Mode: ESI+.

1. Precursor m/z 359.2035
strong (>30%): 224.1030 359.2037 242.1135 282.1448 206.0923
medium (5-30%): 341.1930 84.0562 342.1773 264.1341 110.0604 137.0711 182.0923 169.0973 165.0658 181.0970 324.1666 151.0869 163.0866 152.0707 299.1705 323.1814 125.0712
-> C14H27N6O5+; most likely C14H26N6O5 as [M+H]+. No structure assigned. Retention time: 55 s.
Peak assignments: 84.0562 C3H6N3+ | 110.0604 C6H8NO+ | 125.0712 C6H9N2O+ | 137.0711 C7H9N2O+ | 151.0869 C8H11N2O+ | 152.0707 C8H10NO2+ | 163.0866 C9H11N2O+ | 165.0658 C8H9N2O2+ | 169.0973 C8H13N2O2+ | 181.0970 C9H13N2O2+ | 182.0923 C8H12N3O2+ | 224.1030 C10H14N3O3+ | 242.1135 C10H16N3O4+ | 264.1341 C13H18N3O3+ loss of CH9N3O2 | 282.1448 C13H20N3O4+ loss of CH7N3O | 324.1666 C14H22N5O4+ loss of H2O + NH3 | 341.1930 C14H25N6O4+ loss of H2O | 342.1773 C14H24N5O5+ loss of NH3 | 359.2037 precursor

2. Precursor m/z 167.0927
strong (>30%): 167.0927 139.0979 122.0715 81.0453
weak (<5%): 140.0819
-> [M+H]+ of C7H10N4O; best candidate, uncertain: 4-amino-5-formamidomethyl-2-methylpyrimidine, Cc1ncc(CNC=O)c(N)n1. Retention time: 55 s.
Possible structures for C7H10N4O [M+H]+ (probability): 4-amino-5-formamidomethyl-2-methylpyrimidine, Cc1ncc(CNC=O)c(N)n1: 65% | something else: 35%
Peak assignments: 81.0453 C4H5N2+ loss of C3H6N2O | 122.0715 C6H8N3+ loss of CH3NO | 139.0979 C6H11N4+ loss of CO | 167.0927 precursor

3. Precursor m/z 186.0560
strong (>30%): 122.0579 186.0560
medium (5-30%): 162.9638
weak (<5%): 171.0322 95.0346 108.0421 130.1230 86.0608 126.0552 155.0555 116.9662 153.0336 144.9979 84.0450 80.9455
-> C6H13NNaO2S+; most likely C6H13NO2S as [M+Na]+. No structure assigned. Retention time: 58 s.
Peak assignments: 122.0579 C5H9NNaO+ loss of CH4OS | 186.0560 precursor

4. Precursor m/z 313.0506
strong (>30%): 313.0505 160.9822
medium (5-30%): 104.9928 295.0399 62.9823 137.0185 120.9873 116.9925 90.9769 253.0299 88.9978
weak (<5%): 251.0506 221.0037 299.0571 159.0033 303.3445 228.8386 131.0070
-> Losses from the precursor: H2O to 295.0399, C2H4O2 to 253.0299, C6H8O6 to 137.0185. Retention time: 58 s.

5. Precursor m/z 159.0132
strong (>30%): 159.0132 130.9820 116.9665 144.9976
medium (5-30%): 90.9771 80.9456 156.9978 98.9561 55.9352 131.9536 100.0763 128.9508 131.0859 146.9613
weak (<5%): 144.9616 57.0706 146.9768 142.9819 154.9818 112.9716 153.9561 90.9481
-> Reads as inorganic or metal-containing ion. Retention time: 59 s.

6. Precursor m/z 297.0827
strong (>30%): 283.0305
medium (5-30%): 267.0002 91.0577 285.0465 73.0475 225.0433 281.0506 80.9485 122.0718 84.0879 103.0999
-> Probably not a sample metabolite as such: iron adduct ion, FeC10H25O4S+. Retention time: 60 s.

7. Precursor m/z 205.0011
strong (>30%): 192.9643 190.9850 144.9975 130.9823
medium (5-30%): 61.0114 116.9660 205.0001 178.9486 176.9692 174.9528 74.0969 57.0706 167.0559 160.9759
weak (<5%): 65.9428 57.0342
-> Reads as inorganic or metal-containing ion. A better scan would help confirm this. Retention time: 61 s.

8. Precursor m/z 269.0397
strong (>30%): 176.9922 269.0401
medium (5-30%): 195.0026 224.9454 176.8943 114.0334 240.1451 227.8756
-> Tentative composition C6H15NaO8P+. Retention time: 63 s.
Possible structures for C6H15O8P [M+Na]+ (probability): glycero-3-phospho-(1'-glycerol), O=P(O)(OCC(O)CO)OCC(O)CO: 20% | O=P(O)(OCC(O)CO)OC(CO)CO: 3% | something else: 77%
Peak assignments: 176.9922 C3H7NaO5P+ loss of C3H8O3 | 195.0026 C3H9NaO6P+ loss of C3H6O2 | 269.0401 precursor

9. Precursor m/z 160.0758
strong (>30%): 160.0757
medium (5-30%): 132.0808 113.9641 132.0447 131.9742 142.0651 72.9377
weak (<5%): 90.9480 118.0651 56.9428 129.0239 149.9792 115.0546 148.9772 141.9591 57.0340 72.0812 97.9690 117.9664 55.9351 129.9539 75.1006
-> Ion formula C10H10NO+; adduct and structure open. Retention time: 71 s.

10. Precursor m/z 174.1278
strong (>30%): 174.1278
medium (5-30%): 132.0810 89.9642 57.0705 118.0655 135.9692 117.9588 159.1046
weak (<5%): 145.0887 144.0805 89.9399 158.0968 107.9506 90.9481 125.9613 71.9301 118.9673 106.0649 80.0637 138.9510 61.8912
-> [M+H]+ of C12H15N; best candidate, uncertain: 2,2,4-Trimethyl-1,2-dihydroquinoline, CC1=CC(C)(C)Nc2ccccc21. Retention time: 72 s.
Possible structures for C12H15N [M+H]+ (probability): 2,2,4-Trimethyl-1,2-dihydroquinoline, CC1=CC(C)(C)Nc2ccccc21: 64% | 3-tert-butyl-1H-indole, CC(C)(C)c1c[nH]c2ccccc12: 6% | 2-tert-butyl-3H-indole, CC(C)(C)C1=Nc2ccccc2C1: 4% | something else: 26%
Peak assignments: 57.0705 C4H9+ | 106.0649 C7H8N+ loss of C5H8 | 118.0655 C8H8N+ loss of C4H8 | 132.0810 C9H10N+ loss of C3H6 | 144.0805 C10H10N+ loss of C2H6 | 145.0887 C10H11N+• | 158.0968 C11H12N+ loss of CH4 | 159.1046 C11H13N+• | 174.1278 precursor

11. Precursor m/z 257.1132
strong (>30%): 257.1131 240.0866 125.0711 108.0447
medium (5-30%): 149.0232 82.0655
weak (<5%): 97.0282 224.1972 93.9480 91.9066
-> [M+H]+ of C11H16N2O5; best candidate, uncertain: 1-(beta-Ribofuranosyl)-1,4-dihydronicotinamide, NC(=O)C1=CN(C2OC(CO)C(O)C2O)C=CC1. Retention time: 72 s.
Possible structures for C11H16N2O5 [M+H]+ (probability): 1-(beta-Ribofuranosyl)-1,4-dihydronicotinamide, NC(=O)C1=CN(C2OC(CO)C(O)C2O)C=CC1: 59% | NC(=O)C1=CN(C2(O)COC(CO)C2O)C=CC1: 3% | something else: 38%
Peak assignments: 82.0655 C5H8N+ | 97.0282 C5H5O2+ | 108.0447 C6H6NO+ | 125.0711 C6H9N2O+ | 149.0232 C8H5O3+ | 240.0866 C11H14NO5+ loss of NH3 | 257.1131 precursor

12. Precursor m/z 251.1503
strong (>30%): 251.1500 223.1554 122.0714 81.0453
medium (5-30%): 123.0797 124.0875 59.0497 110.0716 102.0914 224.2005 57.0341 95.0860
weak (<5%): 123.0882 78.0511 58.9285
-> C12H19N4O2+; most likely C12H18N4O2 as [M+H]+. No structure assigned. Likely class: Diazines. Retention time: 74 s.
Possible structures for C12H18N4O2 [M+H]+ (probability): CC(=CCCO)N(C=O)Cc1cnc(C)nc1N: 19% | CCC(=O)C(C)N(C=O)Cc1cnc(C)nc1N (in silico): 9% | something else: 72%
Peak assignments: 57.0341 C3H5O+ | 59.0497 C3H7O+ | 81.0453 C4H5N2+ | 95.0860 C7H11+ | 102.0914 C5H12NO+ | 110.0716 C5H8N3+ | 122.0714 C6H8N3+ | 123.0797 C6H9N3+• | 124.0875 C6H10N3+ | 223.1554 C11H19N4O+ loss of CO | 251.1500 precursor

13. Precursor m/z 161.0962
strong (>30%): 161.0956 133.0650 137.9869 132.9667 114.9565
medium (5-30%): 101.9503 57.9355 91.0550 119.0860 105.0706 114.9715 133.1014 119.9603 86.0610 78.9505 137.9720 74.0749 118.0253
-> Tentative composition C11H13O+. A better scan would help confirm this. Retention time: 75 s.

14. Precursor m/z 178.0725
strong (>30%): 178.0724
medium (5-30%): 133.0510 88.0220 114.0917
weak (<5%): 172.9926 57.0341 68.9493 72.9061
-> Ion formula C7H8N5O+; adduct and structure open. A better scan would help confirm this. Retention time: 77 s.

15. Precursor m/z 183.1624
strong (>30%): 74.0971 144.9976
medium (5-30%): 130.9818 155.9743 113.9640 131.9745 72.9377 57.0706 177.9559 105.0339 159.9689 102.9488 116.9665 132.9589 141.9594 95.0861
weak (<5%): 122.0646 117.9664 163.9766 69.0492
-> Fragments with one fitting formula: 74.0971 C4H12N+. Retention time: 79 s.

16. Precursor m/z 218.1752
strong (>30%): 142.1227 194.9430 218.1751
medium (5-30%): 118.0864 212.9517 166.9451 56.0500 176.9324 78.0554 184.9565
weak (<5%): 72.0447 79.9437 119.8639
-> Tentative composition C11H24NO3+. This spectrum alone may not be enough to confirm it. Retention time: 79 s.
Peak assignments: 56.0500 C3H6N+ | 78.0554 C2H8NO2+ | 118.0864 C5H12NO2+ | 142.1227 C8H16NO+ loss of C3H8O2 | 218.1751 precursor

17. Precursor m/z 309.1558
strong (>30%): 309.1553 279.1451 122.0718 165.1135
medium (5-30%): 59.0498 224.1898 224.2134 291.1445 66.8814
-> Tentative composition C14H21N4O4+. Retention time: 83 s.
Peak assignments: 59.0498 C3H7O+ | 122.0718 C6H8N3+ | 279.1451 C13H19N4O3+ loss of CH2O | 309.1553 precursor

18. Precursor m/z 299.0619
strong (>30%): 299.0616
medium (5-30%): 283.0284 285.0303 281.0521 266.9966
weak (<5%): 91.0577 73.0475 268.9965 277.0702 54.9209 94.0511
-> Reads as metal adduct ion. Retention time: 98 s.

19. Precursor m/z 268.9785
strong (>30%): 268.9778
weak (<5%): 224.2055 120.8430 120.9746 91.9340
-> Reads as inorganic or metal-containing ion. Retention time: 101 s.

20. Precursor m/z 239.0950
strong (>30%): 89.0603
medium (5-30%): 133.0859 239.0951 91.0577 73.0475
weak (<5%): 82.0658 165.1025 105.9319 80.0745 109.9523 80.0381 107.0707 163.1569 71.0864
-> Tentative formulas, best first: C9H19O5S+ 0.62. If right, neutral C9H18O5S, [M+H]+. Under C9H19O5S+: fragment formulas: 133.0859 C6H13O3+, 91.0577 C4H11S+, 89.0603 C4H9O2+. Retention time: 124 s.

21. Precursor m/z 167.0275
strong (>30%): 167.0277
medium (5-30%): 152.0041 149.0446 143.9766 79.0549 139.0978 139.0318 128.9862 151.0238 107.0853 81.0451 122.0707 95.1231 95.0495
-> Losses from the precursor: CO to 139.0318. Fragments with one fitting formula: 81.0451 C4H5N2+, 79.0549 C6H7+. Retention time: 129 s.

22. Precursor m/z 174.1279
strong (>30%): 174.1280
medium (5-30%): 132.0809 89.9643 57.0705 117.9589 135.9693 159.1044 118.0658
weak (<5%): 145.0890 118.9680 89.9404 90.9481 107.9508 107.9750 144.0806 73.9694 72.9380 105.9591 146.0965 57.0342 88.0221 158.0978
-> [M+H]+ of C12H15N; best candidate, uncertain: 2,2,4-Trimethyl-1,2-dihydroquinoline, CC1=CC(C)(C)Nc2ccccc21. Retention time: 165 s.

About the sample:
Sample origin: Stanieria cyanosphaera SAG 33.87
Instrument: Q Exactive HF
Study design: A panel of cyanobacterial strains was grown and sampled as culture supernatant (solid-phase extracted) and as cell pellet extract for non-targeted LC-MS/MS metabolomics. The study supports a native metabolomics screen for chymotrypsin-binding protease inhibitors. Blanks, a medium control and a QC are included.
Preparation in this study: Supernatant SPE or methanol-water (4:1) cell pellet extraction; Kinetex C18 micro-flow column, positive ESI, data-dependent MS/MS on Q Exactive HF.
Sample: material: culture supernatant (SPE); method: C18 reverse phase, positive ESI, Q Exactive HF; extract: solid-phase extraction of supernatant
Dataset: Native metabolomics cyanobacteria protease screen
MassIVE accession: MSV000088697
